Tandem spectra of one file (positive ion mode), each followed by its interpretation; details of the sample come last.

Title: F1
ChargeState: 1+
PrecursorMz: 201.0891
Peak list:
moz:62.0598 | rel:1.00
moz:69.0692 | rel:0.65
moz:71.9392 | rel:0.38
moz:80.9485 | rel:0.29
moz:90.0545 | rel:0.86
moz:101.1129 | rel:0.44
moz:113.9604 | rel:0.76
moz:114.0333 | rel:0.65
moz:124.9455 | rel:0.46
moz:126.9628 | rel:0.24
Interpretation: Not annotated. tR 747 s.

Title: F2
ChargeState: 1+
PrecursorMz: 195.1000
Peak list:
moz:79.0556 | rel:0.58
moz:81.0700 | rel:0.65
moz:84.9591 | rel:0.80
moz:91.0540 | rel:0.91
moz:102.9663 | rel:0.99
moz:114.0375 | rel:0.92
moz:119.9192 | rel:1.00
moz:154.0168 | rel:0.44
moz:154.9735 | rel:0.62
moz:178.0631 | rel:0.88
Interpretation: No confident match or formula. tR 746 s.

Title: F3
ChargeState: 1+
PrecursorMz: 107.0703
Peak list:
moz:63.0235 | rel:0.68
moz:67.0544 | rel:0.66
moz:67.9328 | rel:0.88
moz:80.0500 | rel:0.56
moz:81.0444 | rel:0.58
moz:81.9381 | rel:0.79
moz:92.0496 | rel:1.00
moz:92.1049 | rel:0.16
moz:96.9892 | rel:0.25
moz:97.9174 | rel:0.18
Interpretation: Tentative composition C4H11O3+. This scan alone may not settle the call. Much of the strong signal is not assigned to this ion. tR 744 s.

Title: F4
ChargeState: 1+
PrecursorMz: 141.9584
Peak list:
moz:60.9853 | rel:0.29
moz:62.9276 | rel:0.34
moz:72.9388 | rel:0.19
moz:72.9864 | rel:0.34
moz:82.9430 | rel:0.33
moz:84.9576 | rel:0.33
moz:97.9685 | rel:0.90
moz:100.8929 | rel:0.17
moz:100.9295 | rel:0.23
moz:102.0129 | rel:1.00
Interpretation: Likely inorganic or metal-containing ion. tR 733 s.

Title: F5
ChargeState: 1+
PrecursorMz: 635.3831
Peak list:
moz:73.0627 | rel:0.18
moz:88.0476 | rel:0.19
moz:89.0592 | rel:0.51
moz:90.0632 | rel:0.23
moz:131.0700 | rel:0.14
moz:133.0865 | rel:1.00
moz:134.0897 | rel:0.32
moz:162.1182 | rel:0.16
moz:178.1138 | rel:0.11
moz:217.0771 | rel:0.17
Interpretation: [M+H]+ of C28H58O15, probably HO-PEG14-OH, OCCOCCOCCOCCOCCOCCOCCOCCOCCOCCOCCOCCOCCOCCO. Class: Organooxygen compounds. tR 739 s.
Peak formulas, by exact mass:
89.0592 = C4H9O2+
131.0700 = C6H11O3+
133.0865 = C6H13O3+
Ranked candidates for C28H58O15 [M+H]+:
HO-PEG14-OH, OCCOCCOCCOCCOCCOCCOCCOCCOCCOCCOCCOCCOCCOCCO: 0.83
something else: 0.17

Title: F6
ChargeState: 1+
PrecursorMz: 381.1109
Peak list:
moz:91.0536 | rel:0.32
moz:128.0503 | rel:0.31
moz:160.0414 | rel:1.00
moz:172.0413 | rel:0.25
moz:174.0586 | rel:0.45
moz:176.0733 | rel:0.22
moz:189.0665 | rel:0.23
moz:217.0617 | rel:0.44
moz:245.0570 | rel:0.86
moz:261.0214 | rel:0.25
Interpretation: Tentative composition C17H21N2O6S+. This scan alone may not settle the call. tR 744 s.
Peak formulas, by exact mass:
91.0536 = C7H7+
128.0503 = C9H6N+
174.0586 = C7H12NO2S+
176.0733 = C7H14NO2S+
189.0665 = C10H9N2O2+
217.0617 = C11H9N2O3+
261.0214 = C13H9O4S+

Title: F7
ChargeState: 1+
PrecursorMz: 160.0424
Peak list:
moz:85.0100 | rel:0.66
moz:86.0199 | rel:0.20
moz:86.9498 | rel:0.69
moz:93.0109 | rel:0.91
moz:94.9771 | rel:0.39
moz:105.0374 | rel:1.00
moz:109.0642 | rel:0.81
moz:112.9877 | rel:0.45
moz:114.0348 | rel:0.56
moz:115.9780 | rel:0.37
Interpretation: Tentative composition C6H10NO2S+. Much of the strong signal is not assigned to this ion. tR 741 s.

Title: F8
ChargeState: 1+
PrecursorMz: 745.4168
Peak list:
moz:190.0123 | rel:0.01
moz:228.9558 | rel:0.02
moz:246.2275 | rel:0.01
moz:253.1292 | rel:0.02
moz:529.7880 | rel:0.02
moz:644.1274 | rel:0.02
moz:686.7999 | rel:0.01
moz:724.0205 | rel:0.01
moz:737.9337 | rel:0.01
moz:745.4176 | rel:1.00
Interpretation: Tentative composition C32H66NaO17+. Another ion of the same compound would help confirm this. tR 760 s.

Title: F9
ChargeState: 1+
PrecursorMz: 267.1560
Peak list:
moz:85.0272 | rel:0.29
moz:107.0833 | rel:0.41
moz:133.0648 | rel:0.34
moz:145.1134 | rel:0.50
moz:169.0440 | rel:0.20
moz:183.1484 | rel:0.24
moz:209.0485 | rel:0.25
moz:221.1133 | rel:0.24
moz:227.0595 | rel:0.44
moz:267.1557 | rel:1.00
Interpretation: Mass differences fit C2H6O to 221.1133. tR 760 s.

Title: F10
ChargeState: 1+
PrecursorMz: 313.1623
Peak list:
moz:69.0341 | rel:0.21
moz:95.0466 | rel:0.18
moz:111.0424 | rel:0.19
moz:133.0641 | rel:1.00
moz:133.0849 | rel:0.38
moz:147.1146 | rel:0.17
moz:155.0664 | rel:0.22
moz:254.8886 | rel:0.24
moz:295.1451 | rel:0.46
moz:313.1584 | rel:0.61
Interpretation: No confident match or formula. tR 755 s.

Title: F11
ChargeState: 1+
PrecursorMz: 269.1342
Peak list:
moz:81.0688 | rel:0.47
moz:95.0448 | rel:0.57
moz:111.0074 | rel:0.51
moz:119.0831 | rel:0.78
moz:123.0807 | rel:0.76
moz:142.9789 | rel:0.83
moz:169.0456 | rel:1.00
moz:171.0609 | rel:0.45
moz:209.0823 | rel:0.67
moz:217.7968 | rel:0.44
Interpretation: Unknown. tR 752 s.

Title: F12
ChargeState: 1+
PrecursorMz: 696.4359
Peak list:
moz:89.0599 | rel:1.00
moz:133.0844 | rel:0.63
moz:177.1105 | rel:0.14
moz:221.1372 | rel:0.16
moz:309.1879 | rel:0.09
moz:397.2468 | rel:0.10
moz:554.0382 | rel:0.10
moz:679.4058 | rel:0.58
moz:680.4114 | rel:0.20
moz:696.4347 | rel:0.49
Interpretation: Ion formula C30H66NO16+; adduct and structure open. This scan alone may not settle the call. tR 746 s.

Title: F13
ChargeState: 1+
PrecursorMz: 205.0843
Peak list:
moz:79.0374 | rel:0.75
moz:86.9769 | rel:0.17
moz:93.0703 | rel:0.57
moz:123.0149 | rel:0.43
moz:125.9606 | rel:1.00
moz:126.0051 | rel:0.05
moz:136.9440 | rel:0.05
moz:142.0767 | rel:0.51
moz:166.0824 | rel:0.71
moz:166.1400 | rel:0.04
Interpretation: Tentative composition C10H14NaO3+. This scan alone may not settle the call. Much of the strong signal is not assigned to this ion. tR 760 s.

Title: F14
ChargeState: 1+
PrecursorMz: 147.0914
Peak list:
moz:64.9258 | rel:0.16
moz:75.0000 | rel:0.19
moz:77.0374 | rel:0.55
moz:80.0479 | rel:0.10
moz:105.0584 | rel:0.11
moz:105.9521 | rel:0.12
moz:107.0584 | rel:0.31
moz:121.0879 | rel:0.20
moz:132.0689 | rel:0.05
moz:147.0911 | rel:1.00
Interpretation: Tentative composition C9H11N2+. tR 750 s.

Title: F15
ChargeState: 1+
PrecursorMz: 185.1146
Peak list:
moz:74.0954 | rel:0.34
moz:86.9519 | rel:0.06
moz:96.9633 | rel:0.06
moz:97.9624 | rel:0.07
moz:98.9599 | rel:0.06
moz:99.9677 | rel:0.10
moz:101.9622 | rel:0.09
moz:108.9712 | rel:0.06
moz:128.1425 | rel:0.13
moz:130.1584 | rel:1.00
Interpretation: Tentative composition C8H18NaO3+. Another ion of the same compound would help confirm this. Much of the strong signal is not assigned to this ion. tR 763 s.

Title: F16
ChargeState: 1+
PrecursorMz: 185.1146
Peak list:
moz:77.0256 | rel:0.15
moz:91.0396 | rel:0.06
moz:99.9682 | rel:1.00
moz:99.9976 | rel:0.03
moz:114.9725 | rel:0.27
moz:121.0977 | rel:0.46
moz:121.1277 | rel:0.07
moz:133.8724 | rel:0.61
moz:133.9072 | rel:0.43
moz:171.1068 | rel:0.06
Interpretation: Tentative composition C8H18NaO3+. Another ion of the same compound would help confirm this. Much of the strong signal is not assigned to this ion. tR 733 s.

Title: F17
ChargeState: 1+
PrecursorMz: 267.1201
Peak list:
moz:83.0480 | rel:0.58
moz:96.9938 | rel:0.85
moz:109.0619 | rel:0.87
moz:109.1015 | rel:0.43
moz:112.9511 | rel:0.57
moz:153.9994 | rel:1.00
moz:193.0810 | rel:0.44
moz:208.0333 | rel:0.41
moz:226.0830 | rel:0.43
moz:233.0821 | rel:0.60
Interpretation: Unknown. tR 739 s.

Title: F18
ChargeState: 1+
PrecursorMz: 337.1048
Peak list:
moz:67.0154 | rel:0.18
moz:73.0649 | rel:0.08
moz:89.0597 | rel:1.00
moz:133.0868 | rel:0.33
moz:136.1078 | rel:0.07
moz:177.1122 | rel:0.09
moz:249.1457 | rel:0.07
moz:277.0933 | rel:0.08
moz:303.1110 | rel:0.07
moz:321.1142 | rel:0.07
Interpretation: Tentative composition C18H18NaO5+. The call may need more than this one scan. tR 733 s.
Peak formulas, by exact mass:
67.0154 = C2H4NaO+
73.0649 = C4H9O+

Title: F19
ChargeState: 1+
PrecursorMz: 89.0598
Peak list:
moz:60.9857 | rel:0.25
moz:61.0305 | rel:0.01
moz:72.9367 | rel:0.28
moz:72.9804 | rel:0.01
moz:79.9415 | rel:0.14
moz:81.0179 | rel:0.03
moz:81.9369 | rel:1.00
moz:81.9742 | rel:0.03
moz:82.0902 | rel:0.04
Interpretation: Tentative composition C4H9O2+. Another ion of the same compound would help confirm this. Much of the strong signal is not assigned to this ion. tR 744 s.

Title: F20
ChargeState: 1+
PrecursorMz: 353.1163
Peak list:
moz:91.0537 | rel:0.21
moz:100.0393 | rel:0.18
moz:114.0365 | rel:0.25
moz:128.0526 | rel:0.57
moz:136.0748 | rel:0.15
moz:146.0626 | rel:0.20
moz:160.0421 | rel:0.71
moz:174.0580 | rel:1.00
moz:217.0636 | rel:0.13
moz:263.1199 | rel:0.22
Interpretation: [M+H]+ of C16H20N2O5S; best candidate, uncertain: Benzylpenicilloic acid, CC1(C)SC(C(NC(=O)Cc2ccccc2)C(=O)O)NC1C(=O)O. Class: Carboxylic acids and derivatives. tR 730 s.
Peak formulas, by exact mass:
91.0537 = C7H7+
100.0393 = C4H6NO2+
114.0365 = C5H8NS+
128.0526 = C6H10NS+
136.0748 = C8H10NO+
146.0626 = C6H12NOS+
160.0421 = C6H10NO2S+
174.0580 = C7H12NO2S+
217.0636 = C8H13N2O3S+
263.1199 = C14H19N2OS+ (loss of C2H2O4)
Ranked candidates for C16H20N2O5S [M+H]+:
Benzylpenicilloic acid, CC1(C)SC(C(NC(=O)Cc2ccccc2)C(=O)O)NC1C(=O)O: 0.67
CC1(C)C(C(=O)O)N2C(=O)C(NC(=O)Cc3ccccc3)C2[SH]1O: 0.07
something else: 0.26

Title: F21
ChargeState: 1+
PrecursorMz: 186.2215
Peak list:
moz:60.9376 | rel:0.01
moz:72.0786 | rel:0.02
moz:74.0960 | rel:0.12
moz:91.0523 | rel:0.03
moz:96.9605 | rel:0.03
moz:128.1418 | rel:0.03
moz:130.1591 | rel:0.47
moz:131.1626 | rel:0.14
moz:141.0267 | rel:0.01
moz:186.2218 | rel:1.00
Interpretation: Tentative composition C12H28N+. The call may need more than this one scan. tR 754 s.
Peak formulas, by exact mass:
74.0960 = C4H12N+
130.1591 = C8H20N+ (loss of C4H8)
186.2218 = C12H28N+ precursor

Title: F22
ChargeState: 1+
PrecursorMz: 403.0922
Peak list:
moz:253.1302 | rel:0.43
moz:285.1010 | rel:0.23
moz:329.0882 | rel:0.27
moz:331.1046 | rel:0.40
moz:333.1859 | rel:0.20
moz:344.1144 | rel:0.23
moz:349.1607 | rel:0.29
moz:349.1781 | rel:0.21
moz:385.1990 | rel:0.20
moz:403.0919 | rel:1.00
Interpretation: Tentative composition C17H20N2NaO6S+. Another ion of the same compound would help confirm this. tR 741 s.

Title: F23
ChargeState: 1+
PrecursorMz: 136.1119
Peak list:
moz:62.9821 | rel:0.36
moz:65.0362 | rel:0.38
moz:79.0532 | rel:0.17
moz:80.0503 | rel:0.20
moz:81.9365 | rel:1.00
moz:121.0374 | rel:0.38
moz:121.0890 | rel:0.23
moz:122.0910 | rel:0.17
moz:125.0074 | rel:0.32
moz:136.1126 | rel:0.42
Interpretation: Ion formula C9H14N+; adduct and structure open. Much of the strong signal is not assigned to this ion. tR 761 s.

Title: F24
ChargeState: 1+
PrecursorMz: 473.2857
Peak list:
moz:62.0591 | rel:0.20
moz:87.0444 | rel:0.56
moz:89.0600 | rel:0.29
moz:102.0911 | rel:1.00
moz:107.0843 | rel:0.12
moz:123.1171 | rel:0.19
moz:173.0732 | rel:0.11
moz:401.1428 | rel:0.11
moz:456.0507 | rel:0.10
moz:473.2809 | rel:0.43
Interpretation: No annotation. tR 736 s.

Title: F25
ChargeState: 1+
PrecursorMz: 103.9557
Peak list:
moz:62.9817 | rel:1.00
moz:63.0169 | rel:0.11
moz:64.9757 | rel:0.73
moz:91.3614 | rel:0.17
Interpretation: Likely inorganic or metal-containing ion. tR 758 s.

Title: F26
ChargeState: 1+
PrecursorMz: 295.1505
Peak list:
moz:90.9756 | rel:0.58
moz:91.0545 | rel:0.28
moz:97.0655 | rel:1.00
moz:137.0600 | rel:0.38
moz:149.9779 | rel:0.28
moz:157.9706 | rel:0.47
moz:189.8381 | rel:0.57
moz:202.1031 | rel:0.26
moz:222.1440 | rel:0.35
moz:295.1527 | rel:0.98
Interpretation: No confident match or formula. tR 733 s.

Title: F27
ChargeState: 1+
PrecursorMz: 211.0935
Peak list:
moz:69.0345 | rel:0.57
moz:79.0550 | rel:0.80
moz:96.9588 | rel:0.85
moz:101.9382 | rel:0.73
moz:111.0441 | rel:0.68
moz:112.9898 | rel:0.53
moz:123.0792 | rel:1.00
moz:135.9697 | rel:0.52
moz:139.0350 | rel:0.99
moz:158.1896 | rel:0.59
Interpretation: Not annotated. tR 758 s.

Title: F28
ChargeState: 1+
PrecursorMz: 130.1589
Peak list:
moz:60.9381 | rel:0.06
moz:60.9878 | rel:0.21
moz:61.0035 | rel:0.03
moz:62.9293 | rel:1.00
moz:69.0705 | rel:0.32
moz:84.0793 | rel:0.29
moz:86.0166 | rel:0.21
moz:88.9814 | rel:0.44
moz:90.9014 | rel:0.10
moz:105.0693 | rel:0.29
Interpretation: Ion formula C8H20N+; adduct and structure open. Much of the strong signal is not assigned to this ion. tR 752 s.

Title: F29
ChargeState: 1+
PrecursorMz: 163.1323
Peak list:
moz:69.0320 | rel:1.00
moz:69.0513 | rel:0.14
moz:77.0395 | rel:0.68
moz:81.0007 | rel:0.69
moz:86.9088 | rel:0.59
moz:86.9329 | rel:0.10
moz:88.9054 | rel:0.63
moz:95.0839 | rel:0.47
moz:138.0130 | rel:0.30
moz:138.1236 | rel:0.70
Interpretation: Tentative composition C8H19O3+. This scan alone may not settle the call. Much of the strong signal is not assigned to this ion. tR 741 s.

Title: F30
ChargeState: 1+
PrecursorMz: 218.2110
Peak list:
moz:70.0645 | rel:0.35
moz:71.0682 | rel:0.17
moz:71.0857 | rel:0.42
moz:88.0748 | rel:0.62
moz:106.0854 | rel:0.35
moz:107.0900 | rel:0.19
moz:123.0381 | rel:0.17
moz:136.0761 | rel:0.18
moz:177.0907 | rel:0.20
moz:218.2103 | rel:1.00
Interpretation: Ion C12H28NO2+, likely [M+H]+ of C12H27NO2; structure open. tR 747 s.

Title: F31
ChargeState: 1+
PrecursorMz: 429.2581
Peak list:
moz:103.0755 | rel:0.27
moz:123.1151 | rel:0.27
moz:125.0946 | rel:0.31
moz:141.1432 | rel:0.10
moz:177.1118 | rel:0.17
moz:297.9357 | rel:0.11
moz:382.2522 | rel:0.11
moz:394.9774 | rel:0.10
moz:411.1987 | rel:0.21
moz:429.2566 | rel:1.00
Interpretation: Not annotated. tR 752 s.

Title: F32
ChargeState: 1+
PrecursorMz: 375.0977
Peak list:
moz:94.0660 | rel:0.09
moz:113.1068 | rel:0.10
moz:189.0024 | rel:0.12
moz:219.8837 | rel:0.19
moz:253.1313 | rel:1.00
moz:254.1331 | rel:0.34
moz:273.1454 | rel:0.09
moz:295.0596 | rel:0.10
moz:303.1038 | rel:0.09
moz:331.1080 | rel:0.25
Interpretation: Ion C16H20N2NaO5S+, likely [M+Na]+ of C16H20N2O5S; structure open. This scan alone may not settle the call. tR 735 s.
Peak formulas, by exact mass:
94.0660 = C6H8N+
113.1068 = C6H13N2+
189.0024 = C7H4NNaO4+•
253.1313 = C14H18N2NaO+
295.0596 = C12H16NaO5S+ (loss of C4H4N2)
303.1038 = C15H20NaO3S+ (loss of CN2O2)
331.1080 = C15H20N2NaO3S+ (loss of CO2)
Ranked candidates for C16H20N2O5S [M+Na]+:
Benzylpenicilloic acid, CC1(C)SC(C(NC(=O)Cc2ccccc2)C(=O)O)NC1C(=O)O: 0.38
CC(C)(S)C(NC=C(NC(=O)Cc1ccccc1)C(=O)O)C(=O)O: 0.07
CC1(C)C(C(=O)O)N2C(=O)C(NC(=O)Cc3ccccc3)C2[SH]1O: 0.04
something else: 0.51

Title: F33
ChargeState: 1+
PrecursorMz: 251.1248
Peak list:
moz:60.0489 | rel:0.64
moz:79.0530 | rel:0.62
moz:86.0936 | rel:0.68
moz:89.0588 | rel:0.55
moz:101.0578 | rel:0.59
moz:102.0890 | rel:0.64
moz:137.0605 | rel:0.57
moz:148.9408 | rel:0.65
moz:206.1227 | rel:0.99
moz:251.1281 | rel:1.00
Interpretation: Unassigned. tR 738 s.

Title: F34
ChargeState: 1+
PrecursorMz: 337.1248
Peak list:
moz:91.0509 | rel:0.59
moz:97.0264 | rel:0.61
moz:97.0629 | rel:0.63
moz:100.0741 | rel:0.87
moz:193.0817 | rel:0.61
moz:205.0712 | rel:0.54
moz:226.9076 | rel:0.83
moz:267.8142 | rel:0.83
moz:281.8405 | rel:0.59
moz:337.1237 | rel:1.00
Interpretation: Not annotated. tR 755 s.

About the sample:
Sample origin: Homo sapiens
Acquired on: 6540 Q-TOF LC/MS
This injection: material: MAIT cells (CD161+ TCR Va7.2+), intracellular extract; time: 16 h; treatment: IL-12/IL-18 cytokines
Project: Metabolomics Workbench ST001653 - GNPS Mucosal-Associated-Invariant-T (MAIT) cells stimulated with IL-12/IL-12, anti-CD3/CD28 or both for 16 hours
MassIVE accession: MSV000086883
